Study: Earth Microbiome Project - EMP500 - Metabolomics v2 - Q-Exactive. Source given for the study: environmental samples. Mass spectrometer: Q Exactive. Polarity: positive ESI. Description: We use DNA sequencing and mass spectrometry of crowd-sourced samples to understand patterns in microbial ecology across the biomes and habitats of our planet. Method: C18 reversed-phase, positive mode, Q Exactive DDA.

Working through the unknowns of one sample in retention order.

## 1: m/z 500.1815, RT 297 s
135.0439:11[C8H7O2+] 137.0594:1 161.0597:1[C10H9O2+] 174.0913:1 202.0858:1 242.0921:2[C13H12N3O2+] 320.1396:1 334.1185:1[C19H16N3O3+] 335.1264:2 336.1335:1 348.1331:1 350.1502:2[C20H20N3O3+] 362.1131:3[C20H16N3O4+] 363.1203:4[C20H17N3O4+•] 378.1444:32[C21H20N3O4+] 429.1689:2[C27H25O5+ (loss of CHN3O)] 468.1553:2[C27H22N3O5+ (loss of CH4O)] 500.1810:100[precursor]
Assignment: Best ion formula, uncertain: C28H26N3O6+.

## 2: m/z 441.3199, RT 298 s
67.0546:2[C5H7+] 69.0702:4[C5H9+] 79.0544:3[C6H7+] 81.0701:8[C6H9+] 83.0859:3[C6H11+] 91.0544:3[C7H7+] 93.0696:9[C7H9+] 95.0855:5[C7H11+] 107.0856:14[C8H11+] 121.1013:8 135.1172:3[C10H15+] 145.1018:4[C11H13+] 163.1482:25[C12H19+] 201.1269:2[C14H17O+] 229.1232:6 313.2167:15 423.2878:3 441.3184:100[precursor]
Assignment: Best ion formula, uncertain: C25H45O6+. Another ion of the same compound would help confirm this.

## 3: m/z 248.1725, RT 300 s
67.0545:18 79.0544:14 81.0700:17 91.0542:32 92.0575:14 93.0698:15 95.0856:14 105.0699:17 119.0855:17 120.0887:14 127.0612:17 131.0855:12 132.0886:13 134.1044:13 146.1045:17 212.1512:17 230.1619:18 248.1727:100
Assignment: Neutral losses: H2O to 230.1619, 2 H2O to 212.1512. Small ions: 95.0856 C7H11+, 93.0698 C7H9+, 81.0700 C6H9+, 79.0544 C6H7+, 67.0545 C5H7+. Formula: undetermined. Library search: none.

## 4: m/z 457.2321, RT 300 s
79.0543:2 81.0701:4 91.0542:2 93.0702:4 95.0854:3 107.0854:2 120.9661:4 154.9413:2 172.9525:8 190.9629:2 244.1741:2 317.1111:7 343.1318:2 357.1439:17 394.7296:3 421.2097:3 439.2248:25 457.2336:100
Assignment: Small ions: 107.0854 C8H11+, 95.0854 C7H11+, 93.0702 C7H9+, 91.0542 C7H7+, 81.0701 C6H9+, 79.0543 C6H7+. Formula: undetermined. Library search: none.

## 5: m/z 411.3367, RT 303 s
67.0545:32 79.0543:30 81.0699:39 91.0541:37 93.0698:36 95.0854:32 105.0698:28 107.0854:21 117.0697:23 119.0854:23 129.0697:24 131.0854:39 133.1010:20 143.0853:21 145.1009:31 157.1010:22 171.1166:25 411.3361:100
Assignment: Candidate ion formulas, none certain: C27H43N2O+ (96% of fragment height). The first would be C27H42N2O as [M+H]+. Assuming C27H43N2O+: fragments: 171.1166 C13H15+, 157.1010 C12H13+, 145.1009 C11H13+, 143.0853 C11H11+, 133.1010 C10H13+, 131.0854 C10H11+, 129.0697 C10H9+, 119.0854 C9H11+, 117.0697 C9H9+, 107.0854 C8H11+, 105.0698 C8H9+, 95.0854 C7H11+, 93.0698 C7H9+, 91.0541 C7H7+, 81.0699 C6H9+, 79.0543 C6H7+, 67.0545 C5H7+. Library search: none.

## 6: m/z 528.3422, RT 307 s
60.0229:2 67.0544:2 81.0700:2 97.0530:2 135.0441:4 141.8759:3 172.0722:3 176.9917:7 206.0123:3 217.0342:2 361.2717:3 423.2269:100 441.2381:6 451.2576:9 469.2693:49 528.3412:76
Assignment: Best ion formula, uncertain: C26H52NNaO6P+.

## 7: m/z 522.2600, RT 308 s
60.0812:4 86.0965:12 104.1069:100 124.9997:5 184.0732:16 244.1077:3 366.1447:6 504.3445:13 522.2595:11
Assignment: Small ions: 104.1069 C5H14NO+, 86.0965 C5H12N+. Candidate ion formulas, none certain: C29H36N3O6+ (83% of fragment height). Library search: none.

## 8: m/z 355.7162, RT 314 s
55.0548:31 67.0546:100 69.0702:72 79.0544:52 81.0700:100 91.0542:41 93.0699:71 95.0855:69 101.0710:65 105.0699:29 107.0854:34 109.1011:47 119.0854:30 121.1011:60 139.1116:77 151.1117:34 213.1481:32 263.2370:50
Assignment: Small ions: 151.1117 C10H15O+, 139.1116 C9H15O+, 119.0854 C9H11+, 109.1011 C8H13+, 107.0854 C8H11+, 105.0699 C8H9+, 101.0710 C4H9N2O+, 95.0855 C7H11+, 93.0699 C7H9+, 91.0542 C7H7+, 81.0700 C6H9+, 79.0544 C6H7+, 69.0702 C5H9+, 67.0546 C5H7+. Formula: undetermined. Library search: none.

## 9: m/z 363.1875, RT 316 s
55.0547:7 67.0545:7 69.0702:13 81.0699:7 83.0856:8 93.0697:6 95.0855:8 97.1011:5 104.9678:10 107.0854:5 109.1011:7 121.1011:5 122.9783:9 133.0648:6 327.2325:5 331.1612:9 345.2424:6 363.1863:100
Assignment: Neutral losses: CH4O to 331.1612. Small ions: 109.1011 C8H13+, 107.0854 C8H11+, 97.1011 C7H13+, 95.0855 C7H11+, 93.0697 C7H9+, 83.0856 C6H11+, 81.0699 C6H9+, 69.0702 C5H9+, 67.0545 C5H7+. Formula: undetermined. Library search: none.

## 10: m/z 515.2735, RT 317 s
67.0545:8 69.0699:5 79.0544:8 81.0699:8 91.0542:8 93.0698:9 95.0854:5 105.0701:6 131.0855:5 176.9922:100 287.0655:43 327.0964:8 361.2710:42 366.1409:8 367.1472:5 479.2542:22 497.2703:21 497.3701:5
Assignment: Small ions: 131.0855 C10H11+, 105.0701 C8H9+, 95.0854 C7H11+, 93.0698 C7H9+, 91.0542 C7H7+, 81.0699 C6H9+, 79.0544 C6H7+, 67.0545 C5H7+. Formula: undetermined. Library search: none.

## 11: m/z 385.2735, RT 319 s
67.0545:76[C5H7+] 79.0544:76[C6H7+] 81.0700:89[C6H9+] 91.0542:88[C7H7+] 93.0698:87[C7H9+] 95.0855:82[C7H11+] 105.0698:62[C8H9+] 107.0854:43[C8H11+] 117.0697:46[C9H9+] 119.0855:47[C9H11+] 121.1011:31 129.0697:35[C10H9+] 131.0854:69[C10H11+] 133.1011:40[C10H13+] 145.1011:48[C11H13+] 159.1166:32[C12H15+] 171.1167:31[C13H15+] 368.3309:100
Assignment: Ion formula C25H37O3+; adduct and structure open.

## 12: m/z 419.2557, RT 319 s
67.0545:53[C5H7+] 69.0701:19[C5H9+] 79.0543:17[C6H7+] 81.0700:89[C6H9+] 83.0856:19[C6H11+] 93.0698:36[C7H9+] 95.0854:100[C7H11+] 98.9841:89[H4O4P+] 107.0854:32[C8H11+] 109.1011:61[C8H13+] 121.1011:48 123.1166:29[C9H15+] 135.1167:37[C10H15+] 149.1323:31[C11H17+] 155.0103:16[C3H8O5P+] 163.1480:22[C12H19+] 173.0208:34[C3H10O6P+] 247.2417:16[C18H31+]
Assignment: Tentatively the lipid LPA O-18:3 (C21H39O6P, [M+H]+).

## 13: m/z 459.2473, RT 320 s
71.0858:72[C5H11+] 81.0700:6[C6H9+] 93.0699:8[C7H9+] 99.0805:8[C6H11O+] 120.9661:16 145.1012:8[C11H13+] 163.1482:5[C12H19+] 173.0959:4[C12H13O+] 225.1272:9[C16H17O+] 243.1390:7 361.2714:20[C21H38NaO3+ (loss of H3PO4)] 395.2948:4 411.2895:4 413.3033:4 423.2270:7 423.2888:11 441.2375:100[C21H39NaO6P+ (loss of H2O)] 441.2952:5
Assignment: Best ion formula, uncertain: C21H41NaO7P+. Another ion of the same compound would help confirm this.

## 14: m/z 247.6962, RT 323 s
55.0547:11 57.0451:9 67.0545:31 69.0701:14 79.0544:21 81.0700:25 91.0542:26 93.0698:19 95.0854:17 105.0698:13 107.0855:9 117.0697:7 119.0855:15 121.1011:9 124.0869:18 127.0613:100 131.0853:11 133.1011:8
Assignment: Formula: undetermined. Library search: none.

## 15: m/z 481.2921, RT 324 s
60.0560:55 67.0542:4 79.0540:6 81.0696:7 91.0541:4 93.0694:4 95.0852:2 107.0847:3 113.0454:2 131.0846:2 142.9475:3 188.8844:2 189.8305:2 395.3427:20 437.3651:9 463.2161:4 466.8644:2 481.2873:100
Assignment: Small ions: 93.0694 C7H9+, 91.0541 C7H7+, 81.0696 C6H9+, 79.0540 C6H7+, 67.0542 C5H7+. Formula: undetermined. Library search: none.
